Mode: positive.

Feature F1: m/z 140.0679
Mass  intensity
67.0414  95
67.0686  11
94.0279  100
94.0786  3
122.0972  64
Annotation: Ion formula probably C5H11NNaO2+. A better scan would help confirm this. Some main peaks are unassigned, so the spectrum may be mixed. It comes off at 686 s.

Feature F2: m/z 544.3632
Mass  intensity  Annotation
88.0389  4  C3H6NO2+
104.1052  13
111.0809  11  C7H11O+
121.0647  9  C8H9O+
121.1002  13  C9H13+
134.0450  38  C4H8NO4+
135.1188  5
151.1471  5  C11H19+
157.1007  11  C12H13+
173.0971  10
175.1113  4  C12H15O+
186.1381  7
189.1271  6  C13H17O+
202.1670  5
213.1648  8
215.1413  4
231.2099  11  C17H27+
301.1405  7
309.2218  6  C22H29O+
377.3194  37  C28H41+
378.7768  4
393.3103  16
395.3330  6
411.3236  7  C28H43O2+
484.2331  9
503.2897  4
542.3151  8
544.3609  100  C32H50NO6+ precursor
Annotation: Ion formula probably C32H50NO6+. It comes off at 686 s.

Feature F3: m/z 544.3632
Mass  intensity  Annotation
69.0695  85  C5H9+
81.0690  45  C6H9+
93.0696  22  C7H9+
95.0846  16  C7H11+
97.1012  98  C7H13+
107.0860  54  C8H11+
116.0341  22
118.0855  17
121.0645  16  C8H9O+
134.0448  100
137.0571  25
149.1295  38
157.1019  21  C12H13+
161.0940  39
163.1420  19
173.0966  54  C12H13O+
173.1333  31
187.1119  31  C13H15O+
201.1249  14
213.1602  29
215.1432  14  C15H19O+
241.1565  15
267.1717  24
268.1845  28
277.1906  22
377.3185  79  C28H41+
378.3246  22
411.3295  29
Annotation: Ion formula probably C32H50NO6+. It comes off at 686 s.

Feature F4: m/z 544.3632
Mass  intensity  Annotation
43.0170  34  C2H3O+
46.0277  43
55.0541  30  C4H7+
57.0698  38  C4H9+
67.0545  20  C5H7+
81.0698  70  C6H9+
88.0405  43
89.0413  39
91.0550  36  C7H7+
93.0682  38
95.0847  36  C7H11+
97.0642  25  C6H9O+
107.0869  29
120.0888  17
121.1018  33  C9H13+
145.1013  16  C11H13+
155.0831  19
157.1016  100  C12H13+
158.0729  30  C11H10O+•
158.1052  29
159.0793  22  C11H11O+
161.0970  52
173.0965  60  C12H13O+
175.1078  24
175.1491  20
187.1127  37
215.1407  44
398.1225  16
Annotation: Ion formula probably C32H50NO6+. It comes off at 687 s.

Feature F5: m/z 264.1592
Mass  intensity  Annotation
41.0381  29  C3H5+
42.0337  15  C2H4N+
55.0174  82  C3H3O+
55.0539  37  C4H7+
55.0639  8
57.9340  17
68.9970  21  C3HO2+
70.0274  46
81.0321  9
84.0447  15  C4H6NO+
91.0520  22
95.0369  19  C5H5NO+•
97.9518  10
109.0781  11
122.0221  3
125.1355  3
136.0398  43  C7H6NO2+
140.0350  100  C6H6NO3+
176.0689  30
176.0966  2
176.1371  1
Annotation: Ion C15H22NO3+, likely [M+H]+ of C15H21NO3; structure open. It comes off at 689 s.
Ranked candidates for C15H21NO3 [M+H]+: Pyridoxatin, C=CC1CC(C)CC(C)C1c1c(O)ccn(O)c1=O (0.39); C=CCC1C=CCC(CC=C)N1C(=O)CCC(=O)O (0.04); something else (0.57)

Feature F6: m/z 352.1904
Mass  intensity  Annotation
41.0381  26  C3H5+
42.0328  27  C2H4N+
67.0548  13  C5H7+
79.0535  4  C6H7+
96.9162  8
105.0333  24  C7H5O+
115.0536  13  C9H7+
116.0488  9  C8H6N+
133.1011  9  C10H13+
142.0679  26
143.0485  6  C10H7O+
144.0883  5
156.0807  13  C11H10N+
170.0586  12
187.0608  7
198.0546  4
198.9943  4
199.0629  60  C12H9NO2+•
208.0872  8
212.0702  59  C13H10NO2+
213.0773  31  C13H11NO2+•
216.0658  100  C12H10NO3+
224.0627  13
226.0872  15
235.0990  4
249.0791  16  C16H11NO2+•
264.0989  18
278.1211  4
Annotation: Ion formula probably C22H26NO3+. It comes off at 689 s.

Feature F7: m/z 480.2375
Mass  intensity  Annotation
81.0694  1  C6H9+
134.0588  1
140.0688  1
163.0748  1  C10H11O2+
176.0697  3  C10H10NO2+
211.0742  1  C14H11O2+
212.1071  1  C14H14NO+
250.0860  1
255.1114  1
315.1591  1  C19H23O4+
344.1639  2  C23H22NO2+
357.1370  3
358.1422  2  C20H22O6+•
362.1758  1  C23H24NO3+
363.1430  1
372.1598  13
372.1874  4
372.9412  1
390.1712  8  C24H24NO4+
404.1833  1  C25H26NO4+
422.1975  9  C25H28NO5+
422.6693  1
430.2012  21  C27H28NO4+
430.6511  1
430.6940  1
431.2054  2
448.2120  15  C27H30NO5+
480.2387  100  C28H34NO6+ precursor
Annotation: Ion C28H34NO6+, likely [M+H]+ of C28H33NO6; structure open. It comes off at 690 s.

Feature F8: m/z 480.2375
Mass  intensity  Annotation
83.0483  8  C5H7O+
160.0762  17  C10H10NO+
161.0804  9  C7H13O4+
176.0697  33  C10H10NO2+
185.0854  8
197.0953  8  C14H13O+
210.0903  7  C14H12NO+
213.0900  13  C14H13O2+
225.0912  16  C15H13O2+
229.0886  7
229.1237  8
255.1685  7
263.1306  7
264.1092  7
308.1618  7
314.1524  7  C22H20NO+
329.1410  31  C22H19NO2+•
330.1084  8
330.1472  18  C22H20NO2+
339.1596  12  C21H23O4+
344.1276  18
344.1637  72  C23H22NO2+
357.1364  35
362.1747  20  C23H24NO3+
372.1602  100
390.1699  49  C24H24NO4+
422.1957  12  C25H28NO5+
448.2095  12  C27H30NO5+
Annotation: Ion C28H34NO6+, likely [M+H]+ of C28H33NO6; structure open. It comes off at 690 s.

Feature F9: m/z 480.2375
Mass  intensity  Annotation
109.0993  1
134.0623  2
140.0678  1
147.0456  1
147.0798  1  C10H11O+
162.0536  2
176.0710  7  C10H10NO2+
197.1324  1  C15H17+
213.0894  1
223.1099  1
228.1014  1  C14H14NO2+
254.1312  1
301.1134  1
303.1599  1  C18H23O4+
329.1374  1  C19H21O5+
354.1453  1
357.1425  1
358.1432  1
372.1600  18
376.1525  1  C23H22NO4+
390.1684  9  C24H24NO4+
404.1839  2  C25H26NO4+
422.1965  13  C25H28NO5+
430.2013  11  C27H28NO4+
431.2048  1
448.2104  15  C27H30NO5+
462.2236  1
480.2381  100  C28H34NO6+ precursor
Annotation: Ion C28H34NO6+, likely [M+H]+ of C28H33NO6; structure open. It comes off at 690 s.

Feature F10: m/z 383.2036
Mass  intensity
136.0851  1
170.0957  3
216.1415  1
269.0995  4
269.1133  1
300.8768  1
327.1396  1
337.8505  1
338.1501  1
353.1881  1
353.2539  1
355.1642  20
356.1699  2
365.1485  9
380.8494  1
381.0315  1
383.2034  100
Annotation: Ion formula C18H32NaO7+; adduct and structure open. A better scan would help confirm this. It comes off at 693 s.

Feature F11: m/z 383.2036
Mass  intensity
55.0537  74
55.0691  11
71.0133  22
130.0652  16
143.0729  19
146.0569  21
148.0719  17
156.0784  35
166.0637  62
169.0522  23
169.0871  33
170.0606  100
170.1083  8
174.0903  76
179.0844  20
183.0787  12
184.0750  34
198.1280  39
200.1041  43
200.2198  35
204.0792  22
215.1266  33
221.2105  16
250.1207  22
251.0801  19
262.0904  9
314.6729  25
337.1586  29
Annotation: By mass alone: 130.0652 C9H8N+, 71.0133 C3H3O2+, 55.0537 C4H7+. Commonly read as 130.0652 (indole methylene), though other structures fit. It comes off at 693 s.

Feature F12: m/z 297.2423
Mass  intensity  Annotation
69.0698  3
71.0837  4
83.0851  5  C6H11+
95.0850  5  C7H11+
125.0936  6
139.1093  2
141.1292  9
149.9281  1
151.1450  4
167.0476  5
169.1587  10  C11H21O+
183.1375  100  C11H19O2+
183.1770  3
183.2064  1
183.9124  3
233.2226  5
251.2362  48  C17H31O+
251.8815  2
261.2197  4  C18H29O+
279.2299  8
Annotation: Ion C18H33O3+, likely [M+H]+ of C18H32O3; structure open. It comes off at 696 s.

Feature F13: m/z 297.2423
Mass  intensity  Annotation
41.0380  40  C3H5+
41.0671  2
43.0532  34
55.0536  69  C4H7+
57.0331  12  C3H5O+
57.0702  16  C4H9+
67.0536  100  C5H7+
67.0969  3
68.9954  14
69.0697  17  C5H9+
69.0987  1
71.0147  3
73.0634  12
79.0544  23  C6H7+
81.0326  8  C5H5O+
81.0693  22  C6H9+
84.9636  11
92.0618  3
95.0855  18  C7H11+
109.1015  7  C8H13+
120.0886  2
239.0304  8
239.0514  2
Annotation: Ion C18H33O3+, likely [M+H]+ of C18H32O3; structure open. A better scan would help confirm this. It comes off at 696 s.

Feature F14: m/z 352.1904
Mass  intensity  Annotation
41.0375  17  C3H5+
55.0174  39  C3H3O+
83.0478  7
95.0838  20
98.0596  11  C5H8NO+
115.0532  7  C9H7+
118.0669  12
125.0232  11  C6H5O3+
154.0692  22
160.0755  9  C10H10NO+
165.0677  8
171.0681  33  C11H9NO+•
179.0389  19
198.0544  38  C12H8NO2+
199.0631  41  C12H9NO2+•
211.1299  19
212.0696  100  C13H10NO2+
216.0650  46  C12H10NO3+
216.8738  8
223.0963  20
225.0776  8
238.0860  10  C15H12NO2+
239.0906  12
242.0794  8
244.0958  18  C14H14NO3+
252.1013  21  C16H14NO2+
262.1242  7
278.1157  14
Annotation: Ion formula probably C22H26NO3+. It comes off at 696 s.

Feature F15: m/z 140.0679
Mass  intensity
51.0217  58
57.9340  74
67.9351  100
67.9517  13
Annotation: Ion formula probably C5H11NNaO2+. A better scan would help confirm this. Some main peaks are unassigned, so the spectrum may be mixed. It comes off at 698 s.

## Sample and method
Sample origin: Aspergillus section Flavi
Mass spectrometer: Agilent Quadrupole Time-of-Flight LC/MS
Preparation in this study: Three-point inoculation on CYA, 7 days at 25 C in the dark; plugs extracted with isopropanol:ethyl acetate (1:3) with 1% formic acid, sonicated, dried, redissolved in methanol; Agilent QTOF LC-MS/MS, positive ESI.
Extract: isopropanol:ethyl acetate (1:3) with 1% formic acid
Time: 7 days
Material: agar culture plugs
Medium: Czapek yeast agar (CYA)
Title: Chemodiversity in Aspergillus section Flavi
